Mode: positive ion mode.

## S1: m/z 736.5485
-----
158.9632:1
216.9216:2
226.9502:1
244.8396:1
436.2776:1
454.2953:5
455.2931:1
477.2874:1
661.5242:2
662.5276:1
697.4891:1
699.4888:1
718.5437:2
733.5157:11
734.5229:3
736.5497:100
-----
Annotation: C44H75NNaO6+; most likely C44H75NO6 as [M+Na]+. No structure assigned. Elutes at 611 s.

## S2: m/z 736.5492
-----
353.2715:1 = C24H35NO+•
436.2923:1 = C27H41NaO3+•
454.2934:6 = C28H40NO4+
455.2972:1
476.2661:1
477.2761:1
661.5159:3
662.5250:2
683.5073:1
718.5413:2
719.5428:1
733.5184:6
734.5267:2
736.5484:100 = C44H75NNaO6+ (precursor)
-----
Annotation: C44H75NNaO6+; most likely C44H75NO6 as [M+Na]+. No structure assigned. Confidence 0.89. Elutes at 615 s.
Chance of each structure for C44H75NO6 [M+Na]+: CCCCCCCCC=CCCCCCCCC(=O)OC1CCC2(C)C(CCC3C2CC(O)C2(C)C(C(C)CCC(=O)NCC(=O)O)CCC32)C1 (in silico): 0.07; CCCCCCCCC=CCCCCCCCC(=O)OC1CCC2(C)C(C1)CC(O)C1C2CCC2(C)C(C(C)CCC(=O)NCC(=O)O)CCC12 (in silico): 0.05; CCCCCCCCC=CCCCCCCCC(=O)OC1CC2CC(O)CCC2(C)C2CCC3(C)C(C(C)CCC(=O)NCC(=O)O)CCC3C12 (in silico): 0.03; not listed: 0.85

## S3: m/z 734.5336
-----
436.2813:1
454.2918:3
455.2956:1
659.5038:2 = C44H67O4+ (loss of H6NNaO2)
660.5029:1 = C42H69NaO4+•
716.5264:2
717.5325:1
732.5139:1
734.5336:100 = C44H73NNaO6+ (precursor)
-----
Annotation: C44H73NNaO6+; most likely C44H73NO6 as [M+Na]+. No structure assigned. Confidence 0.89. Elutes at 588 s.
Chance of each structure for C44H73NO6 [M+Na]+: CCCCCC=CCC=CCCCCCCCC(=O)OC1CCC2(C)C(CCC3C2CC(O)C2(C)C(C(C)CCC(=O)NCC(=O)O)CCC32)C1: 0.48; CCCCCC=CCC=CCCCCCCCC(=O)OC1CCC2(C)C(C1)CC(O)C1C2CCC2(C)C(C(C)CCC(=O)NCC(=O)O)CCC12 (in silico): 0.07; not listed: 0.45

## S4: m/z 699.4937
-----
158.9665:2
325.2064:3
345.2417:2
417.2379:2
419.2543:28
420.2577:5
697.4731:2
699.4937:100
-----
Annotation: Tentative formulas, best first: C41H67N2O7+ 0.11. Elutes at 621 s.

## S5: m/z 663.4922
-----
128.0316:4 = C3H7NNaO3+
334.2351:1
359.2659:1
403.2526:1
404.2560:1
421.2655:12 = C21H38N2NaO5+
422.2716:3
435.2831:3 = C22H40N2NaO5+
457.3217:1 = C22H46N2NaO6+
530.4562:1 = C34H60NO3+ (loss of C2H8NNaO4)
558.4570:1
576.4594:15
577.4666:5
578.4619:1
601.4869:1 = C35H66N2NaO4+ (loss of CH2O3)
645.4814:2 = C36H66N2NaO6+ (loss of H2O)
646.4764:2
663.4922:100 = C36H68N2NaO7+ (precursor)
-----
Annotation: Tentatively Topostin D (D640), CCCCCCCCCCCCCC(CC(=O)NCC(=O)NC(CO)C(=O)O)OC(=O)CCCCCCCCCCCC(C)C or a related isomer (C36H68N2O7, [M+Na]+). Likely class: Carboxylic acids and derivatives. Confidence 0.52. Elutes at 591 s.
Chance of each structure for C36H68N2O7 [M+Na]+: CC(C)CCCCCCCCCCCC(=O)OC(CCCCCCCCCCC(C)C)CC(=O)NCC(=O)NC(CO)C(=O)O: 0.30; Topostin D (D640), CCCCCCCCCCCCCC(CC(=O)NCC(=O)NC(CO)C(=O)O)OC(=O)CCCCCCCCCCCC(C)C: 0.11; NAGlySer 15:0/16:0, CCCCCCCCCCCCCCC(=O)OC(CCCCCCCC)CCCCCCC(=O)NCC(=O)NC(CO)C(=O)O: 0.04; CC(C)CCCCCCCCCCCC(CC(=O)NCC(=O)NC(CO)C(=O)O)OC(=O)CCCCCCCCCCC(C)C (in silico): 0.03; not listed: 0.52

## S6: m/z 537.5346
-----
281.2946:15 = C18H37N2+
282.2784:100 = C18H36NO+
283.2813:22
284.2832:2
299.3041:21 = C18H39N2O+
300.3074:4
-----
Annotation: Tentatively N-[2-(hexadecanoylamino)ethyl]hexadecanamide, CCCCCCCCCCCCCCCC(=O)NCCNC(=O)CCCCCCCCCCCCCCC or a related isomer (C34H68N2O2, [M+H]+). Likely class: Fatty Acyls. Confidence 0.68. Elutes at 680 s.
Chance of each structure for C34H68N2O2 [M+H]+: N-[2-(hexadecanoylamino)ethyl]hexadecanamide, CCCCCCCCCCCCCCCC(=O)NCCNC(=O)CCCCCCCCCCCCCCC: 0.68; not listed: 0.32

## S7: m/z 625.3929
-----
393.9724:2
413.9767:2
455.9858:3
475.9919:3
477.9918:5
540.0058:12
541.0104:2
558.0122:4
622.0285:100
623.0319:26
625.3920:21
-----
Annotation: The ion is C32H58NaO10+. Another ion of the same compound would help confirm this. Some main peaks are unassigned, so the spectrum may be mixed. Elutes at 625 s.

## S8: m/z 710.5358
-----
339.2707:3
414.2992:6 = C26H40NO3+
415.3040:2
436.2864:2
454.3011:4 = C27H43NaO4+•
635.5154:2
636.5053:3
692.5258:3
708.1652:2
710.5336:100 = C42H73NNaO6+ (precursor)
-----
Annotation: Tentatively CCCCCCCCCCCCCCCC(=O)OC1CCC2(C)C(CCC3C2CC(O)C2(C)C(C(C)CCC(=O)NCC(=O)O)CCC32)C1 or a related isomer (C42H73NO6, [M+Na]+). Another ion of the same compound would help confirm this. Confidence 0.51. Elutes at 611 s.

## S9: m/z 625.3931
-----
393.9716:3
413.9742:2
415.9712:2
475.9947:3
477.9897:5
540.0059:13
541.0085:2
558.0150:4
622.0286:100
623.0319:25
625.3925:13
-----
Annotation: Tentative composition C32H58NaO10+. Another ion of the same compound would help confirm this. Some main peaks are unassigned, so the spectrum may be mixed. Elutes at 618 s.

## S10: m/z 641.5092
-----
106.0495:18 = C3H8NO3+
145.0599:37 = C5H9N2O3+
163.0697:8 = C5H11N2O4+
219.2117:6
237.2203:100 = C16H29O+
238.2240:17
266.2475:49 = C17H32NO+
267.2508:10
294.2421:64 = C18H32NO2+
295.2457:13
312.2515:34 = C18H34NO3+
381.2741:37 = C21H37N2O4+
382.2816:7
399.2852:25 = C21H39N2O5+
400.2888:8
623.4982:11 = C36H67N2O6+ (loss of H2O)
638.5903:22
639.5931:13
-----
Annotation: C36H69N2O7+; most likely C36H68N2O7 as [M+H]+. No structure assigned. Likely class: Carboxylic acids and derivatives. Confidence 0.98. Elutes at 589 s.
Chance of each structure for C36H68N2O7 [M+H]+: Topostin D (D640), CCCCCCCCCCCCCC(CC(=O)NCC(=O)NC(CO)C(=O)O)OC(=O)CCCCCCCCCCCC(C)C: 0.21; CC(C)CCCCCCCCCCCC(=O)OC(CCCCCCCCCCC(C)C)CC(=O)NCC(=O)NC(CO)C(=O)O: 0.20; NAGlySer 15:0/16:0, CCCCCCCCCCCCCCC(=O)OC(CCCCCCCC)CCCCCCC(=O)NCC(=O)NC(CO)C(=O)O: 0.13; not listed: 0.46

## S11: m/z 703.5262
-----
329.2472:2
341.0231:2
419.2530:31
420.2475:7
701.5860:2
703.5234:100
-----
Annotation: Tentative composition C39H72N2NaO7+. This scan alone may not settle the call. Elutes at 688 s.

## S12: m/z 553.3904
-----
263.1955:8 = C15H28NaO2+
313.1806:100
314.1826:19
315.1805:6
550.6301:7
551.6317:4
553.3889:44 = C30H58NaO5S+ (precursor)
-----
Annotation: C30H58NaO5S+; most likely C30H58O5S as [M+Na]+. No structure assigned. Confidence 0.71. Elutes at 591 s.
Chance of each structure for C30H58O5S [M+Na]+: Didodecyl 3,3'-sulphinylbispropionate, CCCCCCCCCCCCOC(=O)CC[S+]([O-])CCC(=O)OCCCCCCCCCCCC: 0.37; not listed: 0.63

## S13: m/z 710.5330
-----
133.0860:1
355.2577:1
414.2992:2 = C26H40NO3+
419.2509:1
436.2860:1
454.2914:4 = C28H40NO4+
635.5040:2 = C42H67O4+ (loss of C2H5NO2)
636.5049:1 = C42H68O4+•
637.5126:1 = C42H69O4+ (loss of C2H3NO2)
692.5153:2
693.5291:1 = C44H71NO5+•
707.1636:1
707.4481:1
708.1714:1
710.5335:100 = C44H72NO6+ (precursor)
-----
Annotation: C44H72NO6+; most likely C44H71NO6 as [M+H]+. No structure assigned. This scan alone may not settle the call. Confidence 0.75. Elutes at 610 s.
Chance of each structure for C44H71NO6 [M+H]+: CCC=CCC=CCC=CCCCCCCCC(=O)OC1CCC2(C)C(CCC3C2CC(O)C2(C)C(C(C)CCC(=O)NCC(=O)O)CCC32)C1: 0.38; not listed: 0.62

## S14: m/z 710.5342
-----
145.0999:5 = C11H13+
227.1419:5 = C16H19O+
245.1528:6 = C16H21O2+
309.2557:30 = C23H33+
310.2587:7
319.2442:6
337.2525:19 = C24H33O+
338.2558:6
355.2627:29 = C24H35O2+
356.2662:8
412.2864:9
430.2943:21 = C26H40NO4+
431.2979:5
436.2813:13 = C28H38NO3+
437.2846:5
692.5219:20 = C44H70NO5+ (loss of H2O)
693.5245:11
710.5334:100 = C44H72NO6+ (precursor)
-----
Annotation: Tentative composition C44H72NO6+. This scan alone may not settle the call. Confidence 0.73. Elutes at 600 s.
Chance of each structure for C44H71NO6 [M+H]+: CCC=CCC=CCC=CCCCCCCCC(=O)OC1CCC2(C)C(CCC3C2CC(O)C2(C)C(C(C)CCC(=O)NCC(=O)O)CCC32)C1: 0.33; not listed: 0.67

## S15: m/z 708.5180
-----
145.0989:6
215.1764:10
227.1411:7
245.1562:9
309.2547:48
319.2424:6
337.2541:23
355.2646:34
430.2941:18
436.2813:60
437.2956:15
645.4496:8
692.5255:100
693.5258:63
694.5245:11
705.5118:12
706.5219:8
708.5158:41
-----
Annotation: The ion is C42H71NNaO6+. Another ion of the same compound would help confirm this. Elutes at 599 s.

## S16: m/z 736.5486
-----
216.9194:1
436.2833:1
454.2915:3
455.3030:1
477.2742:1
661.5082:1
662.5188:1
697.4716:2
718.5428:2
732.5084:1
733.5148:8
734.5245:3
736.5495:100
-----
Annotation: C44H75NNaO6+; most likely C44H75NO6 as [M+Na]+. No structure assigned. Elutes at 610 s.

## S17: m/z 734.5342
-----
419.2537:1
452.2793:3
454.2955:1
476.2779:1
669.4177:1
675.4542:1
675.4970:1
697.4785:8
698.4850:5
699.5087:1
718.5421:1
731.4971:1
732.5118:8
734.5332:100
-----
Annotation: Tentative composition C44H73NNaO6+. This scan alone may not settle the call. Elutes at 598 s.

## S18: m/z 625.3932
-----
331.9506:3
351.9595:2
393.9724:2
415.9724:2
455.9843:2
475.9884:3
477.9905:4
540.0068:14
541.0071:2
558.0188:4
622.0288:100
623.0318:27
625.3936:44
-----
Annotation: Tentative composition C34H57O10+. This spectrum alone may not be enough to confirm it. Some main peaks are unassigned, so the spectrum may be mixed. Elutes at 656 s.

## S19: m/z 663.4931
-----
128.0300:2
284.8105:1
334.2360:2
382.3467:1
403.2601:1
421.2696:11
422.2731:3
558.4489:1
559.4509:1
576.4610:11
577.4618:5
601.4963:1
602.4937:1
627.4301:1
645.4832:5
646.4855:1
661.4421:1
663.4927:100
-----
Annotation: The ion is C36H68N2NaO7+. Elutes at 588 s.

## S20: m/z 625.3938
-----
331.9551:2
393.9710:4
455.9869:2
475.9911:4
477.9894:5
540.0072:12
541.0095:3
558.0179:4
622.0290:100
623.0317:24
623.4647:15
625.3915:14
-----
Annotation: Tentative composition C32H58NaO10+. Another ion of the same compound would help confirm this. Some main peaks are unassigned, so the spectrum may be mixed. Elutes at 617 s.

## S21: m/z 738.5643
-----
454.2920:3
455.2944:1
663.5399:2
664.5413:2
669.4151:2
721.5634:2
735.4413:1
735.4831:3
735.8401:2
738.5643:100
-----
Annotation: Tentative composition C44H77NNaO6+. Another ion of the same compound would help confirm this. Elutes at 642 s.

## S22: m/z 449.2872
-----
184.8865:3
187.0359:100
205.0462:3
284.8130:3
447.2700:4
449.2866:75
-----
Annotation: Tentatively CC(C)(C)CC(C)(C)c1ccc(OCCOCCOCCOCCOCCO)cc1 (C24H42O6, [M+Na]+). Another ion of the same compound would help confirm this. Confidence 0.57. Elutes at 594 s.

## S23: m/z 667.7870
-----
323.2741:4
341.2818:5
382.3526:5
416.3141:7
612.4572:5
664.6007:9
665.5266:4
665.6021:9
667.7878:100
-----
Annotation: Likely inorganic or metal-containing ion. This scan alone may not settle the call. Confidence 0.76. Elutes at 626 s.

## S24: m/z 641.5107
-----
106.0492:50 = C3H8NO3+
145.0597:85 = C5H9N2O3+
163.0704:20 = C5H11N2O4+
219.2101:19 = C16H27+
237.2204:67 = C16H29O+
251.2357:13 = C17H31O+
266.2463:81 = C17H32NO+
267.2502:19
280.2636:26 = C18H34NO+
284.2555:12 = C17H34NO2+
294.2426:100 = C18H32NO2+
295.2464:23
308.2585:25 = C19H34NO2+
312.2511:34 = C18H34NO3+
381.2741:46 = C21H37N2O4+
399.2859:48
638.5858:30
639.5945:17
-----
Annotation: C36H69N2O7+; most likely C36H68N2O7 as [M+H]+. No structure assigned. Confidence 0.97. Elutes at 587 s.
Chance of each structure for C36H68N2O7 [M+H]+: Topostin D (D640), CCCCCCCCCCCCCC(CC(=O)NCC(=O)NC(CO)C(=O)O)OC(=O)CCCCCCCCCCCC(C)C: 0.21; CC(C)CCCCCCCCCCCC(=O)OC(CCCCCCCCCCC(C)C)CC(=O)NCC(=O)NC(CO)C(=O)O: 0.20; NAGlySer 15:0/16:0, CCCCCCCCCCCCCCC(=O)OC(CCCCCCCC)CCCCCCC(=O)NCC(=O)NC(CO)C(=O)O: 0.13; not listed: 0.46

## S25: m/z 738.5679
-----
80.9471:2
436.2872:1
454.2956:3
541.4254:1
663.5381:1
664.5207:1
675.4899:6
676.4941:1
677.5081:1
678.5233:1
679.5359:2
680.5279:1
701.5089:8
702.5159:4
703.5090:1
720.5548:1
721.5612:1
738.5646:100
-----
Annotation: Tentative composition C44H77NNaO6+. Another ion of the same compound would help confirm this. Elutes at 646 s.

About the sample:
Source: Homo sapiens
Instrument: maXis
Preparation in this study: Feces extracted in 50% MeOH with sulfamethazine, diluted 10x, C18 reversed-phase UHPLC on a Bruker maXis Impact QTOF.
Treatment: no buffer
Clinical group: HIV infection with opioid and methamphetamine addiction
Extract: 50% methanol
Material: feces
Method: C18 RP-UHPLC, Bruker maXis Impact
Study: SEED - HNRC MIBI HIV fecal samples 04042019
